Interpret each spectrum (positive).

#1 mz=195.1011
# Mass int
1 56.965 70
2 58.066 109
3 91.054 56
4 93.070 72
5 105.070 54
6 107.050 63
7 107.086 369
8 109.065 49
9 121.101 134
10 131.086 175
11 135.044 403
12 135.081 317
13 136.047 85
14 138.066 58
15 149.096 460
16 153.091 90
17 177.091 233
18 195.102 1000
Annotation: Ion C11H15O3+, likely [M+H]+ of C11H14O3; structure open. Estimated probability 0.88. RT 78 s.
Annotated peaks: 195.102 = C11H15O3+ (precursor); 177.091 = C11H13O2+ (loss of H2O); 153.091 = C9H13O2+ (loss of C2H2O); 149.096 = C10H13O+ (loss of CH2O2); 135.081 = C9H11O+ (loss of C2H4O2); 135.044 = C8H7O2+ (loss of C3H8O); 131.086 = C10H11+ (loss of CH2O2 + H2O); 121.101 = C9H13+ (loss of C2H2O3); 109.065 = C7H9O+ (loss of C4H6O2); 107.086 = C8H11+ (loss of C3H4O3); 107.050 = C7H7O+ (loss of C4H8O2); 105.070 = C8H9+ (loss of C3H6O3); 93.070 = C7H9+; 91.054 = C7H7+
Possible structures for C11H14O3 [M+H]+ (probability): Galiellalactone, CC1C=C2C(=O)OC3CCC(C1)C23O 0.19; Dehydrololiolide, (R)-, CC1(C)CC(=O)CC2(C)OC(=O)C=C12 0.06; 4a,5-dimethyl-4,5,6,7-tetrahydroisochromene-1,3-dione, CC1CCC=C2C(=O)OC(=O)CC21C 0.04; 8-methyl-2-oxatricyclo[6.3.0.01,5]undecane-3,9-dione, CC12CCC3CC(=O)OC31CCC2=O 0.03; not listed 0.68

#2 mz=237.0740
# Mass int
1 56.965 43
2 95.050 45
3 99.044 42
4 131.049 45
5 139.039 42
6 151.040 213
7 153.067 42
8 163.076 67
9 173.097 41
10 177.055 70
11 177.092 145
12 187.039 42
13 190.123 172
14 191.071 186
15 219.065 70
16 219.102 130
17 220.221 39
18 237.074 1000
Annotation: Ion formula probably C10H14NaO5+. This ion alone may not settle the call. RT 79 s.

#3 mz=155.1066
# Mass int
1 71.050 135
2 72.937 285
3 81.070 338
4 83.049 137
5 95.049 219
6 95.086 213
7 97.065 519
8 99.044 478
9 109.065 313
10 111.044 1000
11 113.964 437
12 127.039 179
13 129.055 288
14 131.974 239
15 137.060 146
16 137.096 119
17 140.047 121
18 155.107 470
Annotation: Ion C9H15O2+, likely [M+H]+ of C9H14O2; structure open. Estimated probability 0.84. RT 76 s.
Annotated peaks: 155.107 = C9H15O2+ (precursor); 137.096 = C9H13O+ (loss of H2O); 111.044 = C6H7O2+ (loss of C3H8); 109.065 = C7H9O+ (loss of C2H6O); 99.044 = C5H7O2+ (loss of C4H8); 97.065 = C6H9O+ (loss of C3H6O); 95.086 = C7H11+ (loss of C2H4O2); 95.049 = C6H7O+ (loss of C3H8O); 83.049 = C5H7O+ (loss of C4H8O); 81.070 = C6H9+ (loss of C3H6O2); 71.050 = C4H7O+ (loss of C5H8O)

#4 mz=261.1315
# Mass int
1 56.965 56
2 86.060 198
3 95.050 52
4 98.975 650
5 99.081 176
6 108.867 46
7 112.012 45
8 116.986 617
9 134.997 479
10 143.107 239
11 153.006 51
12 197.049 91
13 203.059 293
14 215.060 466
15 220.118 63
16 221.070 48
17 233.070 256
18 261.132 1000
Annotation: Ion formula probably C10H22NaO6+. This ion alone may not settle the call. Much of the strong signal is not assigned to this ion. RT 77 s.

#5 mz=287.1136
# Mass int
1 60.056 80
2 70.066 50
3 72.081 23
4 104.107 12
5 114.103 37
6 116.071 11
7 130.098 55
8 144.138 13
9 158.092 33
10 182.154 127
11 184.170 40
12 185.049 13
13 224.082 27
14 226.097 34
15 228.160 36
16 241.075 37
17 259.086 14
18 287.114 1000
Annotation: Low-mass fragments fit 130.098 C5H12N3O+, 116.071 C5H10NO2+, 114.103 C5H12N3+, 104.107 C5H14NO+, 72.081 C4H10N+, 70.066 C4H8N+. Often a marker: 70.066 (proline immonium); isomers are possible. RT 74 s.

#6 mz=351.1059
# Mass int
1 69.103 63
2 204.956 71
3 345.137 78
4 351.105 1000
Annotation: Ion formula probably C15H20NaO8+. A better scan would help confirm this. RT 79 s.

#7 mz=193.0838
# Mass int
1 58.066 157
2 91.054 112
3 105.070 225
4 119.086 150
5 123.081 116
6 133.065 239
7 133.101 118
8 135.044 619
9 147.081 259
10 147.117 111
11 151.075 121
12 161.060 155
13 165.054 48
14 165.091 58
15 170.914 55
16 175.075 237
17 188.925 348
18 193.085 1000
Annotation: Ion formula probably C9H14NaO3+. This ion alone may not settle the call. RT 84 s.

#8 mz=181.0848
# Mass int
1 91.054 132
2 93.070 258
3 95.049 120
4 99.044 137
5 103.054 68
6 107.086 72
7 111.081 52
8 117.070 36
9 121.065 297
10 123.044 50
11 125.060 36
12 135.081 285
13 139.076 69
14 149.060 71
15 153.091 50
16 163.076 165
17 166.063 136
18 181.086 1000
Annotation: Losses from the precursor: H2O to 163.076, CH2O2 to 135.081, C2H4O2 to 121.065, C2H2O3 to 107.086. Low-mass fragments fit 135.081 C9H11O+, 125.060 C7H9O2+, 123.044 C7H7O2+, 121.065 C8H9O+, 117.070 C9H9+, 111.081 C7H11O+, 107.086 C8H11+, 103.054 C8H7+, 99.044 C5H7O2+, 95.049 C6H7O+, 93.070 C7H9+, 91.054 C7H7+. Often a marker: 91.054 (benzyl or tropylium); isomers are possible. RT 79 s.

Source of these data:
Source: Homo sapiens
Mass spectrometer: Q Exactive
Method: C18 RP-UHPLC Q Exactive positive
Extract: 90% methanol
Swab type: S2
Material: feces
Data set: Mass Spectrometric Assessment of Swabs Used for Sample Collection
Keywords: Swab, metabolomics, GNPS, feces
